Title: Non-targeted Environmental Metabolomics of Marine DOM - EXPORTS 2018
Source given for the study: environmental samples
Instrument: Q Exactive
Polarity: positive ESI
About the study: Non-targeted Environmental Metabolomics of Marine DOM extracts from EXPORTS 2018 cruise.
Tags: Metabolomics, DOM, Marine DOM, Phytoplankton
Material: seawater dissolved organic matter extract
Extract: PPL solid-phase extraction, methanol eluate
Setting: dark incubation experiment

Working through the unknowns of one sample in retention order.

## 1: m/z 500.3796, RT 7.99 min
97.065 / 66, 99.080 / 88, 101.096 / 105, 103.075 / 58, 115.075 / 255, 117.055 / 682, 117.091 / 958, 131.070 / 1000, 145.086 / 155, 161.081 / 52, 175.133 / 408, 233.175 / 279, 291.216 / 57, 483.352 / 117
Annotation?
[M+NH4]+ of C24H50O9; probably PPG (8), CC(O)COC(C)COC(C)COC(C)COC(C)COC(C)COC(C)COC(C)CO or a near isomer. Likely class: Organooxygen compounds. (p = 0.78).
Peak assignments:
- 483.352 C24H51O9+ (loss of NH3)
- 233.175 C12H25O4+
- 175.133 C9H19O3+
- 161.081 C7H13O4+
- 145.086 C7H13O3+
- 131.070 C6H11O3+
- 117.091 C6H13O2+
- 117.055 C5H9O3+
- 115.075 C6H11O2+
- 103.075 C5H11O2+
- 101.096 C6H13O+
- 99.080 C6H11O+
- 97.065 C6H9O+
Candidates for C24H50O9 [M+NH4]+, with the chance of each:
- PPG (8), CC(O)COC(C)COC(C)COC(C)COC(C)COC(C)COC(C)COC(C)CO (0.22)
- OCCCOCCCOCCCOCCCOCCCOCCCOCCCOCCCO (0.10)
- other (0.68)

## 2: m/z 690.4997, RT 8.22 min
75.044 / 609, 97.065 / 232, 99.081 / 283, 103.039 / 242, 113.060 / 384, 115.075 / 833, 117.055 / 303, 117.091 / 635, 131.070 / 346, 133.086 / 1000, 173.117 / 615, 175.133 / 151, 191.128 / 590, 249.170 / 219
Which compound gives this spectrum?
Likely formula C33H68O13 ([M+NH4]+, ion C33H72NO13+). (p = 0.84).
Peak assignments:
- 249.170 C12H25O5+
- 191.128 C9H19O4+
- 175.133 C9H19O3+
- 173.117 C9H17O3+
- 133.086 C6H13O3+
- 131.070 C6H11O3+
- 117.091 C6H13O2+
- 117.055 C5H9O3+
- 115.075 C6H11O2+
- 113.060 C6H9O2+
- 103.039 C4H7O3+
- 99.081 C6H11O+
- 97.065 C6H9O+
- 75.044 C3H7O2+

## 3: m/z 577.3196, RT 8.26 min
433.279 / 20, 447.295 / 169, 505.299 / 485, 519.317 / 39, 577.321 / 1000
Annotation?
Likely formula C26H50O12 ([M+Na]+, ion C26H50NaO12+). (p = 0.74).
Peak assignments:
- 577.321 C26H50NaO12+ (precursor)
- 519.317 C26H47O10+ (loss of H3NaO2)
- 505.299 C23H46NaO10+ (loss of C3H4O2)
- 447.295 C23H43O8+
- 433.279 C22H41O8+
Candidates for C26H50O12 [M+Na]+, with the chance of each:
- CCCCCCC(=O)OCCOCCOCCOCCOCCOCCOCCOCCOCCC(=O)O (0.10)
- CCCCCCCC(=O)OCCOCCOCCOCCOCCOCCOCCOCCOCC(=O)O (0.03)
- other (0.87)

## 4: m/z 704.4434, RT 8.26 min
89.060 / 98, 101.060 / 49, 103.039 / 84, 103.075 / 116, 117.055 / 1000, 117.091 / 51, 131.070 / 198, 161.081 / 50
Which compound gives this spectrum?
Ranked ion formulas (unconfirmed): C32H66NO15+ (score 0.64, explains 97%). Top candidate: [M+NH4]+ of C32H62O15. Assuming C32H66NO15+: fragment formulas: 161.081 C7H13O4+, 131.070 C6H11O3+, 117.091 C6H13O2+, 117.055 C5H9O3+, 103.075 C5H11O2+, 103.039 C4H7O3+, 101.060 C5H9O2+, 89.060 C4H9O2+. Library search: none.

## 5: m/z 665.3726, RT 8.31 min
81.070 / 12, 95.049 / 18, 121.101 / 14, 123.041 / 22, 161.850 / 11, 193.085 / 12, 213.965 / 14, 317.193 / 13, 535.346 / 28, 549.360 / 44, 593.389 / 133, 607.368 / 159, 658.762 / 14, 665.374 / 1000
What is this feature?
Small ions: 95.049 C6H7O+, 81.070 C6H9+. No confident formula. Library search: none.

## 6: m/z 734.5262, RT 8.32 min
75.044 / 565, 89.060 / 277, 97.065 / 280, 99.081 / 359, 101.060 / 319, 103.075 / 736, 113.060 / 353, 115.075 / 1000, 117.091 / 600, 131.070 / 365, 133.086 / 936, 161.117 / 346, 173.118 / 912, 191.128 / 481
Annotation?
Ion formula probably C35H76NO14+. (p = 0.65).
Peak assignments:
- 191.128 C9H19O4+
- 173.118 C9H17O3+
- 161.117 C8H17O3+
- 133.086 C6H13O3+
- 131.070 C6H11O3+
- 117.091 C6H13O2+
- 115.075 C6H11O2+
- 113.060 C6H9O2+
- 103.075 C5H11O2+
- 101.060 C5H9O2+
- 99.081 C6H11O+
- 97.065 C6H9O+
- 89.060 C4H9O2+
- 75.044 C3H7O2+

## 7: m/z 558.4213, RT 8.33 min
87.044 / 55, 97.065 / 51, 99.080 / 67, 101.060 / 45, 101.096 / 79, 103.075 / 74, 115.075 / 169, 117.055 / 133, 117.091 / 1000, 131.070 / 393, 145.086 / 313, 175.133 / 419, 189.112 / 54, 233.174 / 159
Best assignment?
Tentatively PPG (9), CC(O)COC(C)COC(C)COC(C)COC(C)COC(C)COC(C)COC(C)COC(C)CO or a related isomer (C27H56O10, [M+NH4]+). (p = 0.69).
Peak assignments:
- 233.174 C12H25O4+
- 189.112 C9H17O4+
- 175.133 C9H19O3+
- 145.086 C7H13O3+
- 131.070 C6H11O3+
- 117.091 C6H13O2+
- 117.055 C5H9O3+
- 115.075 C6H11O2+
- 103.075 C5H11O2+
- 101.096 C6H13O+
- 101.060 C5H9O2+
- 99.080 C6H11O+
- 97.065 C6H9O+
- 87.044 C4H7O2+
Candidates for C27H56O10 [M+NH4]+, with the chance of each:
- PPG (9), CC(O)COC(C)COC(C)COC(C)COC(C)COC(C)COC(C)COC(C)COC(C)CO (0.48)
- other (0.52)

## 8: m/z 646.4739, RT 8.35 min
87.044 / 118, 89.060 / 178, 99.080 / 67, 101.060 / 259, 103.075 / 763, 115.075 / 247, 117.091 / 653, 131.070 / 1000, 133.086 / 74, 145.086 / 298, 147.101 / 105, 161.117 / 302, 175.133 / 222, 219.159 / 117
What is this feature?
Likely formula C31H64O12 ([M+NH4]+, ion C31H68NO12+). (p = 0.81).
Peak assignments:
- 219.159 C11H23O4+
- 175.133 C9H19O3+
- 161.117 C8H17O3+
- 147.101 C7H15O3+
- 145.086 C7H13O3+
- 133.086 C6H13O3+
- 131.070 C6H11O3+
- 117.091 C6H13O2+
- 115.075 C6H11O2+
- 103.075 C5H11O2+
- 101.060 C5H9O2+
- 99.080 C6H11O+
- 89.060 C4H9O2+
- 87.044 C4H7O2+
